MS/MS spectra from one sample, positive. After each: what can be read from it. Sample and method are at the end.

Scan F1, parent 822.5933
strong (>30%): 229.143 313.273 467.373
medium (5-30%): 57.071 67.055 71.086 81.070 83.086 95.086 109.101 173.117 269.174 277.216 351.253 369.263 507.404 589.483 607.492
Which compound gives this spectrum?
Likely formula C43H80O13 ([M+NH4]+, ion C43H84NO13+). Observed at 11.5 min.

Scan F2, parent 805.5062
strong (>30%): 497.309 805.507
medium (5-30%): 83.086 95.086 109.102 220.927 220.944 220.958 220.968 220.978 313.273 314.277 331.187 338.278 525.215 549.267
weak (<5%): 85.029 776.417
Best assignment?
By mass alone: 109.102 C8H13+, 95.086 C7H11+, 85.029 C4H5O2+, 83.086 C6H11+. Formula: undetermined. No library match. Observed at 11.5 min.

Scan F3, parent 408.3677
strong (>30%): 89.060 133.086 195.123 [C8H19O5+] 215.779
medium (5-30%): 57.071 [C4H9+] 71.086 [C5H11+] 85.102 [C6H13+] 107.070 [C4H11O3+] 130.086 151.097 [C6H15O4+] 177.112 391.340 408.363
weak (<5%): 59.050 116.107 301.683 301.703 367.376
What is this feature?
Likely formula C22H46O5 ([M+NH4]+, ion C22H50NO5+). Class: Organooxygen compounds. Observed at 11.5 min.
Ranked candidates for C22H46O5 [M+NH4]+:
2-[2-[2-(2-tetradecoxyethoxy)ethoxy]ethoxy]ethanol, CCCCCCCCCCCCCCOCCOCCOCCOCCO: 23%
CCCCCCCCCCCCC(C)OCCOCCOCCOCCO (in silico): 3%
none of these: 74%

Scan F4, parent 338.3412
strong (>30%): 338.341 [precursor]
medium (5-30%): 57.071 [C4H9+] 69.071 [C5H9+] 71.086 [C5H11+] 81.070 [C6H9+] 83.086 [C6H11+] 85.102 [C6H13+] 95.086 [C7H11+] 97.102 [C7H13+] 100.076 [C5H10NO+] 109.101 [C8H13+] 111.117 [C8H15+] 114.092 [C6H12NO+] 121.101 [C9H13+] 135.117 [C10H15+] 149.132 [C11H17+] 303.304 [C22H39+ loss of H2O + NH3] 321.315 [C22H41O+ loss of NH3]
Best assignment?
Likely formula C22H43NO ([M+H]+, ion C22H44NO+). Class: Fatty Acyls. Observed at 11.6 min.

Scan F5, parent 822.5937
strong (>30%): 229.143 [C12H21O4+] 313.273 [C19H37O3+] 467.373 [C28H51O5+]
medium (5-30%): 67.055 [C5H7+] 71.086 [C5H11+] 83.086 [C6H11+] 85.102 [C6H13+] 95.086 [C7H11+] 109.102 [C8H13+] 173.117 [C9H17O3+] 220.938 220.955 220.980 [C5H3NO9+•] 277.215 314.277 507.404 589.482 607.489
What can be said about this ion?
Likely formula C43H80O13 ([M+NH4]+, ion C43H84NO13+). Observed at 11.6 min.

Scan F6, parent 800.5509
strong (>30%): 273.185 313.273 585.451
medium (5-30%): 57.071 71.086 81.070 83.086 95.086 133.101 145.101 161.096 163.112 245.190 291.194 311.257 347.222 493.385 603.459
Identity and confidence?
By mass alone: 163.112 C11H15O+, 161.096 C11H13O+, 145.101 C11H13+, 133.101 C10H13+, 95.086 C7H11+, 83.086 C6H11+, 81.070 C6H9+, 71.086 C5H11+. Formula: undetermined. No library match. Observed at 11.6 min.

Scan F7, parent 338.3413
strong (>30%): 338.341 [precursor]
medium (5-30%): 57.071 [C4H9+] 69.071 [C5H9+] 71.086 [C5H11+] 81.070 [C6H9+] 83.086 [C6H11+] 95.086 [C7H11+] 97.102 [C7H13+] 100.076 [C5H10NO+] 109.101 [C8H13+] 111.117 [C8H15+] 114.092 [C6H12NO+] 121.101 [C9H13+] 135.117 [C10H15+] 149.132 [C11H17+] 256.263 [C16H34NO+ loss of C6H10] 303.304 [C22H39+ loss of H2O + NH3] 321.315 [C22H41O+ loss of NH3]
Annotation?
Likely formula C22H43NO ([M+H]+, ion C22H44NO+). Observed at 11.6 min.

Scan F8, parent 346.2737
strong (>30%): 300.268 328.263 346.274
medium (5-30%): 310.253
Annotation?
Ion formula C22H36NO2+; adduct and structure open. Observed at 11.7 min.

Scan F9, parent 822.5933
strong (>30%): 313.274 [C19H37O3+] 467.373 [C28H51O5+] 507.404
medium (5-30%): 67.055 [C5H7+] 71.086 [C5H11+] 81.071 [C6H9+] 95.086 [C7H11+] 109.102 [C8H13+] 220.951 220.969 220.980 [C5H3NO9+•] 220.991 229.143 [C12H21O4+] 269.174 277.216 [C18H29O2+] 351.254 [C21H35O4+] 589.483 607.493
Annotation?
Likely formula C43H80O13 ([M+NH4]+, ion C43H84NO13+). Observed at 11.8 min.

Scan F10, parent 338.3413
strong (>30%): 338.341 [precursor]
medium (5-30%): 57.071 [C4H9+] 69.071 [C5H9+] 71.086 [C5H11+] 81.070 [C6H9+] 83.086 [C6H11+] 95.086 [C7H11+] 97.102 [C7H13+] 100.076 [C5H10NO+] 109.101 [C8H13+] 111.081 [C7H11O+] 111.117 [C8H15+] 114.092 [C6H12NO+] 121.101 [C9H13+] 135.117 [C10H15+] 149.132 [C11H17+] 303.304 [C22H39+ loss of H2O + NH3] 321.315 [C22H41O+ loss of NH3]
Annotation?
Likely formula C22H43NO ([M+H]+, ion C22H44NO+). Observed at 11.8 min.

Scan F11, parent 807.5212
strong (>30%): 497.309 [C25H46NaO8+] 807.522 [precursor]
medium (5-30%): 95.086 [C7H11+] 190.949 301.687 309.264 313.273 333.204 [C18H30NaO4+] 551.282 604.527
weak (<5%): 83.086 [C6H11+] 159.893 193.830 732.320
Best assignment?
Best ion formula, uncertain: C43H76NaO12+. Observed at 11.8 min.

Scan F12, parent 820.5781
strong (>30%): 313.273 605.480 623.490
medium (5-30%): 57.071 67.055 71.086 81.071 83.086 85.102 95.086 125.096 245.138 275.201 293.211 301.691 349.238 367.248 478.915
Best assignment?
By mass alone: 125.096 C8H13O+, 95.086 C7H11+, 85.102 C6H13+, 81.071 C6H9+. Formula: undetermined. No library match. Observed at 11.8 min.

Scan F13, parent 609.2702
strong (>30%): 609.270 [precursor]
medium (5-30%): 216.790 477.229 [C30H29N4O2+] 485.234 515.244 531.238 [C30H33N3O6+•] 550.257 [C33H34N4O4+•] 559.233 591.259
weak (<5%): 301.694 435.218 463.214 [C29H27N4O2+] 503.245 521.216 521.257 [C32H33N4O3+ loss of C3H4O3] 533.255 [C33H33N4O3+ loss of C2H4O3] 536.242 [C32H32N4O4+•] 549.251 [C33H33N4O4+ loss of C2H4O2]
Annotation?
Likely formula C35H36N4O6 ([M+H]+, ion C35H37N4O6+). Observed at 11.8 min.

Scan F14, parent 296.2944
strong (>30%): 215.872 296.295 [precursor]
medium (5-30%): 57.071 [C4H9+] 69.070 [C5H9+] 71.086 [C5H11+] 81.070 [C6H9+] 83.086 [C6H11+] 95.086 [C7H11+] 97.102 [C7H13+] 109.101 [C8H13+] 111.117 [C8H15+] 114.092 [C6H12NO+] 128.107 [C7H14NO+] 149.132 [C11H17+] 261.258 [C19H33+ loss of H2O + NH3] 279.268
weak (<5%): 121.101 [C9H13+] 135.117 [C10H15+]
What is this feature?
Ion formula C19H38NO+; adduct and structure open. Observed at 11.8 min.

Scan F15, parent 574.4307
strong (>30%): 227.128 [C12H19O4+] 283.153 301.164 [C15H25O6+] 313.273 539.394 [C31H55O7+ loss of H2O + NH3]
medium (5-30%): 57.071 [C4H9+] 81.070 [C6H9+] 95.086 [C7H11+] 109.101 [C8H13+] 111.044 [C6H7O2+] 153.127 [C10H17O+] 163.112 [C11H15O+] 167.106 [C10H15O2+] 181.122 [C11H17O2+] 191.107 [C12H15O2+] 301.687 521.383 [C31H53O6+ loss of 2 H2O + NH3] 574.436 [precursor]
Identity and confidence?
Best ion formula, uncertain: C31H60NO8+. Observed at 11.9 min.

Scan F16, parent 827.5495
strong (>30%): 497.308 [C25H46NaO8+] 827.549 [precursor]
medium (5-30%): 220.935 220.953 220.966 220.976 220.987 313.273 353.230 [C18H34NaO5+] 571.310 [C27H48NaO11+]
weak (<5%): 123.970 324.079 374.302
Identity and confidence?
Best ion formula, uncertain: C43H80NaO13+. Another ion of the same compound would help confirm this. Observed at 11.9 min.

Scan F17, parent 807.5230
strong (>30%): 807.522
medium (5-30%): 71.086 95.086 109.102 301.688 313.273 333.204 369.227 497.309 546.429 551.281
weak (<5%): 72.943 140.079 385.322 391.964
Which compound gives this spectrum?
By mass alone: 109.102 C8H13+, 95.086 C7H11+. Formula: undetermined. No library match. Observed at 11.9 min.

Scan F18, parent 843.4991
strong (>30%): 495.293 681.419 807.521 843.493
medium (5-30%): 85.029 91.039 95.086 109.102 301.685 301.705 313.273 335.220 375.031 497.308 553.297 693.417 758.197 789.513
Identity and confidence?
By mass alone: 109.102 C8H13+, 95.086 C7H11+, 91.039 C3H7O3+. Formula: undetermined. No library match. Observed at 11.9 min.

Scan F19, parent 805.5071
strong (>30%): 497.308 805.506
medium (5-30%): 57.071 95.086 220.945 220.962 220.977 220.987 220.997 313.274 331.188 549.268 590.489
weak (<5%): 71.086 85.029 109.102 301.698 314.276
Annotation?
By mass alone: 109.102 C8H13+, 95.086 C7H11+. Formula: undetermined. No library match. Observed at 11.9 min.

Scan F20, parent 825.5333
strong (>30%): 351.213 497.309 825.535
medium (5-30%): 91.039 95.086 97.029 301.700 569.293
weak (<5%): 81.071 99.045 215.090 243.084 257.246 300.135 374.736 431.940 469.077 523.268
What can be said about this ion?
By mass alone: 99.045 C5H7O2+, 97.029 C5H5O2+, 95.086 C7H11+, 91.039 C3H7O3+. Formula: undetermined. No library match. Observed at 12.0 min.

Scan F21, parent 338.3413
strong (>30%): 338.341 [precursor]
medium (5-30%): 57.071 [C4H9+] 69.071 [C5H9+] 71.086 [C5H11+] 81.070 [C6H9+] 83.086 [C6H11+] 95.086 [C7H11+] 97.102 [C7H13+] 100.076 [C5H10NO+] 109.101 [C8H13+] 111.117 [C8H15+] 114.092 [C6H12NO+] 121.101 [C9H13+] 135.117 [C10H15+] 149.133 [C11H17+] 256.263 [C16H34NO+ loss of C6H10] 303.304 [C22H39+ loss of H2O + NH3] 321.315 [C22H41O+ loss of NH3]
Best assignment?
Likely formula C22H43NO ([M+H]+, ion C22H44NO+). Observed at 12.1 min.

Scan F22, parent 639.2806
strong (>30%): 216.056 565.244 [C33H33N4O5+ loss of C3H6O2] 639.280 [precursor]
medium (5-30%): 216.043 301.689 465.228 [C28H33O6+] 479.244 480.252 503.245 521.255 580.268 [C34H36N4O5+•] 607.254
weak (<5%): 228.837 537.247 552.268 565.296 579.261 621.270
Identity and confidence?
Best ion formula, uncertain: C36H39N4O7+. Observed at 12.1 min.

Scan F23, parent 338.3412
strong (>30%): 338.341 [precursor]
medium (5-30%): 57.071 [C4H9+] 69.071 [C5H9+] 71.086 [C5H11+] 81.070 [C6H9+] 83.086 [C6H11+] 85.102 [C6H13+] 95.086 [C7H11+] 97.102 [C7H13+] 100.076 [C5H10NO+] 109.101 [C8H13+] 111.117 [C8H15+] 114.092 [C6H12NO+] 121.101 [C9H13+] 135.117 [C10H15+] 149.132 [C11H17+] 303.304 [C22H39+ loss of H2O + NH3] 321.315 [C22H41O+ loss of NH3]
What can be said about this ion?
Likely formula C22H43NO ([M+H]+, ion C22H44NO+). Observed at 12.2 min.

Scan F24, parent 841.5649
strong (>30%): 215.141 [C13H20NaO+] 215.154 497.308 [C25H46NaO8+] 841.567 [precursor]
medium (5-30%): 81.070 [C6H9+] 83.086 [C6H11+] 301.689 313.273 [C19H37O3+] 314.278 367.209 367.245 374.824 585.325 [C28H50NaO11+] 590.483 615.493
weak (<5%): 85.029 [C4H5O2+] 95.086 [C7H11+] 480.448
What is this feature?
Likely formula C44H82O13 ([M+Na]+, ion C44H82NaO13+). This scan alone may not settle the call. Observed at 12.2 min.

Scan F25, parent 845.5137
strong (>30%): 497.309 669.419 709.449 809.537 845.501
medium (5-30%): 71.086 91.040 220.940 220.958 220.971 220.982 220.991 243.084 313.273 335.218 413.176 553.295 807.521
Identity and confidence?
By mass alone: 91.040 C3H7O3+. Formula: undetermined. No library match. Observed at 12.2 min.

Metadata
Source given for the study: Synechococcus and Environmental
MS platform: Q-Exactive HF
Study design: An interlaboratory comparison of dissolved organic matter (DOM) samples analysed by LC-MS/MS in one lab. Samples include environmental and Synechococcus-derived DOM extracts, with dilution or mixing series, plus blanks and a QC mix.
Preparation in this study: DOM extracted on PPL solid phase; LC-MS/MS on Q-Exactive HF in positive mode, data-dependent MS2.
This injection: method: Q-Exactive HF, positive mode, MS2
Study: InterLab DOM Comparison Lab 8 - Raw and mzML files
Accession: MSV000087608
